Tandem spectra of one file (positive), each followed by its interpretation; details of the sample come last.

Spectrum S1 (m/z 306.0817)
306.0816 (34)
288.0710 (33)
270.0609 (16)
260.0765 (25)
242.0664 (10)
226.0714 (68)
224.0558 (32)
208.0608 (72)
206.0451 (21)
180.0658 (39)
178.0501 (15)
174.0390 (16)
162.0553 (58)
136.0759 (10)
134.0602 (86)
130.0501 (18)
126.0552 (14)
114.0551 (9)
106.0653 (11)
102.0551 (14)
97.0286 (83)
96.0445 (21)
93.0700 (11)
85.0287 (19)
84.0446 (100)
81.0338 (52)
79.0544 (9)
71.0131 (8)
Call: Ion formula probably C10H13N5NaO5+. This ion alone may not settle the call. (p = 0.66). Eluted at 2.7 min.
Assigned peaks: m/z 306.0816 precursor; m/z 288.0710 C10H11N5NaO4+ loss of H2O; m/z 260.0765 C9H11N5NaO3+ loss of CH2O2; m/z 242.0664 C9H9N5NaO2+ loss of CH2O2 + H2O; m/z 174.0390 C5H5N5NaO+ loss of C5H8O4; m/z 136.0759 C8H10NO+ loss of C2H3N4NaO4; m/z 134.0602 C8H8NO+ loss of C2H5N4NaO4; m/z 130.0501 C5H8NO3+ loss of C5H5N4NaO2; m/z 126.0552 C6H8NO2+ loss of C4H5N4NaO3; m/z 114.0551 C5H8NO2+ loss of C5H5N4NaO3; m/z 106.0653 C7H8N+; m/z 102.0551 C4H8NO2+; m/z 97.0286 C5H5O2+; m/z 96.0445 C5H6NO+; m/z 93.0700 C7H9+; m/z 85.0287 C4H5O2+; m/z 84.0446 C4H6NO+; m/z 81.0338 C5H5O+; m/z 79.0544 C6H7+; m/z 71.0131 C3H3O2+

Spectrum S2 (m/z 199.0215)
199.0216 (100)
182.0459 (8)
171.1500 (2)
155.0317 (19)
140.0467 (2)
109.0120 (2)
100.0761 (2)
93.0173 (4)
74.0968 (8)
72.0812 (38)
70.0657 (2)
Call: C6H8NaO6+; most likely C6H8O6 as [M+Na]+. No structure assigned. Eluted at 2.9 min.

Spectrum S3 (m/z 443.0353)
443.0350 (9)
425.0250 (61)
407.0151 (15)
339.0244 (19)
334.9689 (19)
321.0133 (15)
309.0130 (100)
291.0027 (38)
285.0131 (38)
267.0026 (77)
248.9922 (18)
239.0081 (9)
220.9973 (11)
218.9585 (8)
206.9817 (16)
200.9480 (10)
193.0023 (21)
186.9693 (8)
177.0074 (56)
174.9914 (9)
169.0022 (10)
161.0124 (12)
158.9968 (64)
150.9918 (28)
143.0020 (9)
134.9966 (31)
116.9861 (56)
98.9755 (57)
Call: Neutral losses: H2O to 425.0250, 2 H2O to 407.0151, C6H8O6 to 267.0026. Formula candidates: C11H15N4O13S+, score 0.20. Eluted at 2.9 min.

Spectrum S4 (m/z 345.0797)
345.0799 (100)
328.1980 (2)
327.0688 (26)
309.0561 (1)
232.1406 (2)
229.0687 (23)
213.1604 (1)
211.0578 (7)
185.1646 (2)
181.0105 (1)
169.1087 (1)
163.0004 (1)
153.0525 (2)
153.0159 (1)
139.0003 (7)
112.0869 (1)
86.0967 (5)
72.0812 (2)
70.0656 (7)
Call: Neutral losses: H2O to 327.0688. Low-mass fragments fit 86.0967 C5H12N+, 72.0812 C4H10N+, 70.0656 C4H8N+. Possible markers: 86.0967 (leucine or isoleucine immonium), 70.0656 (proline immonium). Eluted at 2.9 min.

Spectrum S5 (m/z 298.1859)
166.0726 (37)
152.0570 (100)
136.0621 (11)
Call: Ion formula probably C12H28NO7+. The call may need more than this one scan. Some main peaks are unassigned, so the spectrum may be mixed. Eluted at 2.9 min.

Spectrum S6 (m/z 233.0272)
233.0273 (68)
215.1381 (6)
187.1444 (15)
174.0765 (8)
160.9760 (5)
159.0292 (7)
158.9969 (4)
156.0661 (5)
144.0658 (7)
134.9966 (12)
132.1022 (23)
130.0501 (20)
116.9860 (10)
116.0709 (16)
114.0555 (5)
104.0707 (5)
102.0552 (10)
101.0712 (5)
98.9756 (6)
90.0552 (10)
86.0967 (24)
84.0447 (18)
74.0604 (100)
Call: Not annotated. Eluted at 3.1 min.

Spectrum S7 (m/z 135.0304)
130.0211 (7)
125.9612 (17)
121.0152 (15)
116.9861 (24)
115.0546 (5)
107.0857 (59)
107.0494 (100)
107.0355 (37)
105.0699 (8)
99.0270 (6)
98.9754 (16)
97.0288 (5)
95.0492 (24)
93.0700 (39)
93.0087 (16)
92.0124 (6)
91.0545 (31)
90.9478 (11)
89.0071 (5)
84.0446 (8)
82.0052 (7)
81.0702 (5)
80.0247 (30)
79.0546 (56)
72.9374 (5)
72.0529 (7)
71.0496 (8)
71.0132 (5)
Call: The ion is C5H3N4O+. This scan alone may not settle the call. Some main peaks are unassigned, so the spectrum may be mixed. Eluted at 3.1 min.

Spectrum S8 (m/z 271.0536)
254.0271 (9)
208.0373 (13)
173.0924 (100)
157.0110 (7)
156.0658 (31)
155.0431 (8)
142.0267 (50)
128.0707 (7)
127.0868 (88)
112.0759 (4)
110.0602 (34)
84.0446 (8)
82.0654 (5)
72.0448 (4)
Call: C8H12N2NaO7+; most likely C8H12N2O7 as [M+Na]+. No structure assigned. This scan alone may not settle the call. (p = 0.89). Eluted at 2.9 min.
Possible structures for C8H12N2O7 [M+Na]+ (probability): NC(=O)CC(NC(=O)COCC(=O)O)C(=O)O (in silico), p=0.07; NC(=O)CC(NC(=O)C(O)CC(=O)O)C(=O)O (in silico), p=0.04; something else, p=0.89
Assigned peaks: m/z 254.0271 C8H9NNaO7+ loss of NH3; m/z 157.0110 C4H6NaO5+ loss of C4H6N2O2; m/z 156.0658 C7H10NO3+ loss of CH2NNaO4; m/z 155.0431 C4H8N2NaO3+ loss of C4H4O4; m/z 128.0707 C6H10NO2+ loss of C2H2NNaO5; m/z 112.0759 C6H10NO+ loss of C2H2NNaO6; m/z 110.0602 C6H8NO+ loss of C2H4NNaO6; m/z 84.0446 C4H6NO+ loss of C4H6NNaO6; m/z 82.0654 C5H8N+ loss of C3H4NNaO7; m/z 72.0448 C3H6NO+ loss of C5H6NNaO6

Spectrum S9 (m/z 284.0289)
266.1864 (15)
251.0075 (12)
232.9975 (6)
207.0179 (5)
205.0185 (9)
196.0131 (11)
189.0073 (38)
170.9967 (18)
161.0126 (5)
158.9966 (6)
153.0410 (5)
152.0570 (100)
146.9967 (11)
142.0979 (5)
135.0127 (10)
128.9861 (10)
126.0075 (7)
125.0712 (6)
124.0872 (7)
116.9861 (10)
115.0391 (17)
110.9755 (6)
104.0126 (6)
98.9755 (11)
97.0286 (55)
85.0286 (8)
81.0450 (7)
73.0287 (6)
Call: Low-mass fragments fit 97.0286 C5H5O2+, 81.0450 C4H5N2+, 73.0287 C3H5O2+. Eluted at 2.8 min.

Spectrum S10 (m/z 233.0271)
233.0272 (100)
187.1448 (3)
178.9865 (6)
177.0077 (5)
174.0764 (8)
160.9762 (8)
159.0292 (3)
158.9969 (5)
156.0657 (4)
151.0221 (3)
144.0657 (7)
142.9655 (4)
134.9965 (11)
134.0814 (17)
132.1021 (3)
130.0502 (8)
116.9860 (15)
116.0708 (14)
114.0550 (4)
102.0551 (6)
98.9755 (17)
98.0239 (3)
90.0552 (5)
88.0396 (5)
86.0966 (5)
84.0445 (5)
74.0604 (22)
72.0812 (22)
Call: Reads as inorganic or metal-containing ion. This scan alone may not settle the call. (p = 0.78). Eluted at 2.8 min.

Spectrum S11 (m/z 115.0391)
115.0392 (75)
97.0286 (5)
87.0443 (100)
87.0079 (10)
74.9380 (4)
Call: C5H7O3+; most likely C5H6O3 as [M+H]+. No structure assigned. (p = 0.89). Eluted at 3.2 min.
Possible structures for C5H6O3 [M+H]+ (probability): 2,3-dihydro-1,4-dioxepin-5-one, O=C1C=COCCO1, p=0.10; 2H-pyran-4,5-diol, OC1=CCOC=C1O, p=0.03; something else, p=0.87
Assigned peaks: m/z 115.0392 precursor; m/z 97.0286 C5H5O2+ loss of H2O; m/z 87.0443 C4H7O2+ loss of CO; m/z 87.0079 C3H3O3+ loss of C2H4

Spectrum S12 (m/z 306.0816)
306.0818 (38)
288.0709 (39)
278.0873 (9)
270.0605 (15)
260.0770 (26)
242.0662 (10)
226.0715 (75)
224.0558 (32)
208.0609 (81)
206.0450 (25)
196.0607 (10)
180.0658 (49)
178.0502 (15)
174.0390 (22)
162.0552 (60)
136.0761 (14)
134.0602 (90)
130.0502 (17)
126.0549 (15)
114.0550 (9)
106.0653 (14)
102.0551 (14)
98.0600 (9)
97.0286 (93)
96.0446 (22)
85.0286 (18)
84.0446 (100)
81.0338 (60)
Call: Ion formula probably C10H13N5NaO5+. This ion alone may not settle the call. (p = 0.65). Eluted at 2.9 min.
Assigned peaks: m/z 306.0818 precursor; m/z 288.0709 C10H11N5NaO4+ loss of H2O; m/z 278.0873 C9H13N5NaO4+ loss of CO; m/z 260.0770 C9H11N5NaO3+ loss of CH2O2; m/z 242.0662 C9H9N5NaO2+ loss of CH2O2 + H2O; m/z 174.0390 C5H5N5NaO+ loss of C5H8O4; m/z 136.0761 C8H10NO+ loss of C2H3N4NaO4; m/z 134.0602 C8H8NO+ loss of C2H5N4NaO4; m/z 130.0502 C5H8NO3+ loss of C5H5N4NaO2; m/z 126.0549 C6H8NO2+ loss of C4H5N4NaO3; m/z 114.0550 C5H8NO2+ loss of C5H5N4NaO3; m/z 106.0653 C7H8N+; m/z 102.0551 C4H8NO2+; m/z 98.0600 C5H8NO+; m/z 97.0286 C5H5O2+; m/z 96.0446 C5H6NO+; m/z 85.0286 C4H5O2+; m/z 84.0446 C4H6NO+; m/z 81.0338 C5H5O+

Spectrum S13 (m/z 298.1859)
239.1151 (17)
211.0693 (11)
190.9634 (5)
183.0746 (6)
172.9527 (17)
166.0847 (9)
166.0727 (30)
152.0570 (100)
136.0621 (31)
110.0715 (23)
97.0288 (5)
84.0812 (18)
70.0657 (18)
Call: Low-mass fragments fit 110.0715 C5H8N3+, 84.0812 C5H10N+, 70.0657 C4H8N+. Possible markers: 110.0715 (histidine immonium), 84.0812 (lysine or pipecolate immonium), 70.0657 (proline immonium). Eluted at 3.2 min.

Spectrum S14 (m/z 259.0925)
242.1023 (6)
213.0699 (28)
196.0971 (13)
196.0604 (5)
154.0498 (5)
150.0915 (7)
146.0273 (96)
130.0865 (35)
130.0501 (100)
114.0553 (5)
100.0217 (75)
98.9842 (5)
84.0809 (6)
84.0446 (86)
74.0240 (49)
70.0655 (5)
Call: The ion is C10H15N2O6+. This scan alone may not settle the call. (p = 0.98). Eluted at 3.0 min.
Assigned peaks: m/z 196.0604 C9H10NO4+ loss of CH5NO2; m/z 154.0498 C7H8NO3+ loss of C3H7NO3; m/z 150.0915 C9H12NO+ loss of CH3NO5; m/z 130.0865 C6H12NO2+ loss of C4H3NO4; m/z 130.0501 C5H8NO3+ loss of C5H7NO3; m/z 114.0553 C5H8NO2+ loss of C5H7NO4; m/z 84.0809 C5H10N+ loss of C5H5NO6; m/z 84.0446 C4H6NO+ loss of C6H9NO5; m/z 74.0240 C2H4NO2+ loss of C8H11NO4; m/z 70.0655 C4H8N+ loss of C6H7NO6

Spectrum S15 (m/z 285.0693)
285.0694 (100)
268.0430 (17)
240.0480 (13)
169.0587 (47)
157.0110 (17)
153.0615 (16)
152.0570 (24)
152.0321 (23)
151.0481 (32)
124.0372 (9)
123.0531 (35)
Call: Ion formula probably C9H14N2NaO7+. (p = 0.70). Eluted at 3.2 min.
Possible structures for C9H14N2O7 [M+Na]+ (probability): NC(=O)CCC(NC(=O)C(O)CC(=O)O)C(=O)O (in silico), p=0.07; NC(=O)CCC(NC(=O)CC(O)C(=O)O)C(=O)O (in silico), p=0.03; something else, p=0.90
Assigned peaks: m/z 285.0694 precursor; m/z 268.0430 C9H11NNaO7+ loss of NH3; m/z 240.0480 C8H11NNaO6+ loss of CH3NO; m/z 169.0587 C5H10N2NaO3+ loss of C4H4O4; m/z 157.0110 C4H6NaO5+ loss of C5H8N2O2; m/z 152.0321 C5H7NNaO3+ loss of C4H7NO4; m/z 151.0481 C5H8N2NaO2+ loss of C4H6O5; m/z 124.0372 C4H7NNaO2+ loss of C5H7NO5; m/z 123.0531 C4H8N2NaO+ loss of C5H6O6

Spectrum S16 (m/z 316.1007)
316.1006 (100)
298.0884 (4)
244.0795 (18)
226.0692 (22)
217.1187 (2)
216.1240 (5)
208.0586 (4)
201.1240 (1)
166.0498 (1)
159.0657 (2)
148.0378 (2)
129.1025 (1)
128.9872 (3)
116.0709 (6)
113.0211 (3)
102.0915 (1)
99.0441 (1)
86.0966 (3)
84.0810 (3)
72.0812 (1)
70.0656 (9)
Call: Likely N-Acetylmuramic Acid, CC(=O)NC1C(O)OC(CO)C(O)C1OC(C)C(=O)O or a close isomer (C11H19NO8, [M+Na]+). (p = 0.80). Eluted at 3.3 min.
Possible structures for C11H19NO8 [M+Na]+ (probability): N-Acetylmuramic Acid, CC(=O)NC1C(O)OC(CO)C(O)C1OC(C)C(=O)O, p=0.61; CC(=O)NC1C(O)OC(CO)C(O)C1OC(=O)C(C)O, p=0.04; 2-Acetamido-4-O-(1-carboxyethyl)-2-deoxyglucose, CC(=O)NC1C(O)OC(CO)C(OC(C)C(=O)O)C1O, p=0.04; something else, p=0.31
Assigned peaks: m/z 316.1006 precursor; m/z 244.0795 C8H15NNaO6+ loss of C3H4O2; m/z 226.0692 C8H13NNaO5+ loss of C3H6O3; m/z 208.0586 C8H11NNaO4+ loss of C3H8O4; m/z 166.0498 C8H8NO3+ loss of C3H11NaO5; m/z 159.0657 C7H11O4+ loss of C4H8NNaO4; m/z 148.0378 C6H7NNaO2+ loss of C5H12O6; m/z 116.0709 C5H10NO2+; m/z 113.0211 C3H6NaO3+; m/z 102.0915 C5H12NO+; m/z 99.0441 C5H7O2+; m/z 86.0966 C5H12N+; m/z 84.0810 C5H10N+; m/z 72.0812 C4H10N+; m/z 70.0656 C4H8N+

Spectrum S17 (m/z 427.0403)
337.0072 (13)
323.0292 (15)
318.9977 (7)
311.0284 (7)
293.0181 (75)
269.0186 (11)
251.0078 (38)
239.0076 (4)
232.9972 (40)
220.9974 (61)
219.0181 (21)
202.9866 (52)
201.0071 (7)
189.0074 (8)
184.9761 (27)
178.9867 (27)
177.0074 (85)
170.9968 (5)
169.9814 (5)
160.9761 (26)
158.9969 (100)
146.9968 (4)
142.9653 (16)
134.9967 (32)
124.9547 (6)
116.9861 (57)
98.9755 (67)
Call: Neutral losses: C6H8O6 to 251.0078. Formula candidates: C10H21O14P2+, score 0.65; C11H15N4O12S+, score 0.22. The first would be C10H20O14P2 as [M+H]+. Assuming C10H21O14P2+: main product ions: 337.0072 C7H15O11P2+, 323.0292 C7H17O10P2+, 318.9977 C7H13O10P2+, 311.0284 C6H17O10P2+, 293.0181 C6H15O9P2+, 269.0186 C4H15O9P2+, 251.0078 C4H13O8P2+, 239.0076 C3H13O8P2+, 232.9972 C4H11O7P2+, 220.9974 C3H11O7P2+, 219.0181 C4H13O6P2+, 202.9866 C3H9O6P2+, 201.0071 C4H11O5P2+, 189.0074 C3H11O5P2+, 184.9761 C3H7O5P2+, 178.9867 CH9O6P2+, 177.0074 C2H11O5P2+, 170.9968 C3H9O4P2+, 160.9761 CH7O5P2+, 158.9969 C2H9O4P2+, 146.9968 CH9O4P2+, 142.9653 CH5O4P2+, 124.9547 CH3O3P2+, 116.9861 H7O3P2+. Eluted at 2.8 min.

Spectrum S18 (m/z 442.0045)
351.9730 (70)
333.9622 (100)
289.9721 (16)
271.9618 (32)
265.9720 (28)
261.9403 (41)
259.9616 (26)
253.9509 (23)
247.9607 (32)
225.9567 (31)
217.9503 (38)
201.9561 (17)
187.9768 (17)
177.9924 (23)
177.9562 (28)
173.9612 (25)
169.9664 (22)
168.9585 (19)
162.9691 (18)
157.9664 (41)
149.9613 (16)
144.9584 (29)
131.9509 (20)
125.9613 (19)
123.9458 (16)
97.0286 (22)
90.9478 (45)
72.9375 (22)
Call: Reads as inorganic or metal-containing ion. (p = 0.80). Eluted at 2.8 min.

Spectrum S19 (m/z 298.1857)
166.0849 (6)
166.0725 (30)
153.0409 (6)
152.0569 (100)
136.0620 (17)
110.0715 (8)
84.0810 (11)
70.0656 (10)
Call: Low-mass fragments fit 136.0620 C5H6N5+, 110.0715 C5H8N3+, 84.0810 C5H10N+, 70.0656 C4H8N+. Possible markers: 136.0620 (protonated adenine). Eluted at 3.0 min.

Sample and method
Source: Solanum lycopersicum
Mass spectrometer: Q Exactive
Material: Mesocarp
Method: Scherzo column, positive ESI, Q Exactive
Extract: methanol-water (1:1)
Dataset: Tomato Endophyte Positive Mode
